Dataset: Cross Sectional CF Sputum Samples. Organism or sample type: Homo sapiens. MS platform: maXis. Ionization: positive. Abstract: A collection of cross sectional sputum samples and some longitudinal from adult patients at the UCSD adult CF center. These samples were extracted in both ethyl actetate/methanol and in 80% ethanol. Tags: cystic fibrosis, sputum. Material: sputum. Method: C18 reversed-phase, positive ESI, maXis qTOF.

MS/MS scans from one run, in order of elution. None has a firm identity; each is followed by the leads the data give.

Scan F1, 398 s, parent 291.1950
103.0515 48
117.0703 75 C9H9+
120.0933 45
133.0634 108
145.0617 61
159.0787 44
175.0768 43
184.1287 46
191.1059 93 C12H15O2+
203.1073 236 C13H15O2+ loss of C5H12O
204.1087 97
204.1590 43
217.1202 75
217.1584 101 C15H21O+ loss of C3H6O2
219.0990 45
219.1395 189
220.1419 51
233.1538 563 C15H21O2+ loss of C3H6O
234.1538 136
245.1070 45
249.1840 999 C16H25O2+ loss of C2H2O
250.1855 297
ID: Composition C18H27O3+; not identified further. A better scan would help confirm this.

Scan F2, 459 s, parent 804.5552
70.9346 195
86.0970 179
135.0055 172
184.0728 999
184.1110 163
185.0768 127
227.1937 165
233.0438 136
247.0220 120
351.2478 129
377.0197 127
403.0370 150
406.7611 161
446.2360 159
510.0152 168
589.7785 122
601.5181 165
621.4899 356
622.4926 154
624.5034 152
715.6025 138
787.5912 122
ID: Tentative composition C46H79NO8P+.

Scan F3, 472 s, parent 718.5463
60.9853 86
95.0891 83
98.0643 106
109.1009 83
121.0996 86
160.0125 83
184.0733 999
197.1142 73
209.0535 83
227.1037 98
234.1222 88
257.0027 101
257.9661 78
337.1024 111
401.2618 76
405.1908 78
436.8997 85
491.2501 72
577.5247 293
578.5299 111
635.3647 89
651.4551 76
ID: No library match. Formula: undetermined. Losses from the precursor: C2H8NO4P to 577.5247. Small ions: 109.1009 C8H13+.

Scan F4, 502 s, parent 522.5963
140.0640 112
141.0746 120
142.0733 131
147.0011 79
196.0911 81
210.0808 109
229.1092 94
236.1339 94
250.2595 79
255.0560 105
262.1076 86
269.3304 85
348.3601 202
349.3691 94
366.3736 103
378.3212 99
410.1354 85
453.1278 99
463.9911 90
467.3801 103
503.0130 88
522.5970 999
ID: Tentative composition C36H76N+.

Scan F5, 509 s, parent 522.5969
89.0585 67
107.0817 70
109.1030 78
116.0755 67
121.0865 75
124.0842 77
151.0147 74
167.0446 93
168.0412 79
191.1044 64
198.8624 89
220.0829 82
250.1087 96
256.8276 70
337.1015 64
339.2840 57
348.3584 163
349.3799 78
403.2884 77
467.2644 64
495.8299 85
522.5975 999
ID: Tentative composition C36H76N+.

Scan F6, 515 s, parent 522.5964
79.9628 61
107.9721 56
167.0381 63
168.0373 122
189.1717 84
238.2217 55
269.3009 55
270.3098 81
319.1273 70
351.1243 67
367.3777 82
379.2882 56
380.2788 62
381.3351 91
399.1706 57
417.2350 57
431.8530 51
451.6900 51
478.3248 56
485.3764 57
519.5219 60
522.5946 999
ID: Tentative composition C36H76N+.

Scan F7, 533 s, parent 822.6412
87.0922 94
124.9959 81
146.9807 122
182.9517 85
184.0450 82
184.0729 999
185.0663 96
206.8948 87
376.8612 90
423.1726 105
430.1778 90
639.5958 88
671.4083 100
693.5150 82
696.4683 84
751.6257 94
753.5834 109 C44H82O7P+ loss of C4H7N
754.5308 140
766.5833 99
820.5067 91
820.6123 99
822.6375 139 precursor
ID: Probably PC O-40:5, C48H88NO7P, as [M+H]+. A better scan would help confirm this.

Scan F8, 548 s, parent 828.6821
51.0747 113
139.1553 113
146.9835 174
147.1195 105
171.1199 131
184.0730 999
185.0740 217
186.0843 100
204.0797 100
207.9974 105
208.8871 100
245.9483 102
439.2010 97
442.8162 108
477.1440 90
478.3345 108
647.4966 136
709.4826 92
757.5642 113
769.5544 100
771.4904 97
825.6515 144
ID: A weak lead: PC O-40:2, C48H94NO7P, [M+H]+.

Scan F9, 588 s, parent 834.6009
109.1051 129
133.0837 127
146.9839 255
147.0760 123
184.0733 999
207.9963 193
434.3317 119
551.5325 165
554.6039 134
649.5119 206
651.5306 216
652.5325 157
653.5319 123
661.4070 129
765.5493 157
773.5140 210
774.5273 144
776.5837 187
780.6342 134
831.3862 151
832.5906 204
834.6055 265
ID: A weak lead: PC 40:6, C48H84NO8P, [M+H]+.

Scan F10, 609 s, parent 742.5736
95.0874 59
146.9820 60
167.9880 76
184.0726 999
185.0765 98
252.8739 61
265.2550 102
306.2910 61
319.2561 60
364.2572 57
400.7262 67
404.9355 61
407.7565 60
469.8556 71
541.6711 69
578.5318 60 C40H68NO+
603.5311 165 C39H71O4+
604.5437 109 C35H75NO4P+
605.5490 206 C39H73O4+
672.9713 64
681.4794 62
742.5729 95 precursor
ID: C42H81NO7P+; most likely C42H80NO7P as [M+H]+. No structure assigned. Class: Glycerophospholipids.

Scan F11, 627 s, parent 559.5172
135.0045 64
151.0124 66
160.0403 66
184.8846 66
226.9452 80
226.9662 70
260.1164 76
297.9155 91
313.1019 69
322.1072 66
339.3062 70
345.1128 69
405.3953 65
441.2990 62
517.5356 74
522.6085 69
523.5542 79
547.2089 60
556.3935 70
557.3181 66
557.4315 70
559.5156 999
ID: Tentative composition C34H68N2NaO2+. This ion alone may not settle the call.

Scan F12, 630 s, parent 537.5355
83.0769 77
91.8719 85
104.0103 61
147.0544 68
158.9608 71
202.7981 69
202.9651 63
219.1257 63
253.8863 67
257.9983 67
260.1453 61
260.3217 75
279.1571 65
281.2928 182
282.2798 999 C18H36NO+
283.2809 418
284.2835 85
299.3058 220 C18H39N2O+
300.3060 111
309.1292 71
331.2222 80
371.1667 96
ID: C34H69N2O2+; most likely C34H68N2O2 as [M+H]+. No structure assigned. Class: Fatty Acyls.
Structure candidates for C34H68N2O2 [M+H]+, most likely first: N-[2-(hexadecanoylamino)ethyl]hexadecanamide, CCCCCCCCCCCCCCCC(=O)NCCNC(=O)CCCCCCCCCCCCCCC (29%) | 2-hexyl-N-[2-(2-hexyldecanoylamino)ethyl]decanamide, CCCCCCCCC(CCCCCC)C(=O)NCCNC(=O)C(CCCCCC)CCCCCCCC (4%) | other (67%)

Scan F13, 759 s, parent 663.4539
120.0043 37
132.9901 40
136.0635 35
192.1672 36
216.9226 53
226.9538 51
301.9718 41
315.9830 58
324.9076 67
353.8279 38
439.2043 309 C26H32O4P+
495.2664 999 C30H40O4P+
496.2674 219
497.2815 96 C30H42O4P+
551.3284 516 C34H48O4P+
552.3349 348 C34H49O4P+•
553.3369 58
606.0735 39
607.3896 479 C38H56O4P+ loss of C4H8
608.3939 181
609.3923 73
663.4563 119 precursor
ID: [M+H]+ of C42H63O4P, probably Tris(2,4-di-tert-butylphenyl)phosphate, CC(C)(C)c1ccc(OP(=O)(Oc2ccc(C(C)(C)C)cc2C(C)(C)C)Oc2ccc(C(C)(C)C)cc2C(C)(C)C)c(C(C)(C)C)c1. Class: Organic phosphoric acids and derivatives.
Structure candidates for C42H63O4P [M+H]+, most likely first: Tris(2,4-di-tert-butylphenyl)phosphate, CC(C)(C)c1ccc(OP(=O)(Oc2ccc(C(C)(C)C)cc2C(C)(C)C)Oc2ccc(C(C)(C)C)cc2C(C)(C)C)c(C(C)(C)C)c1 (80%) | other (20%)
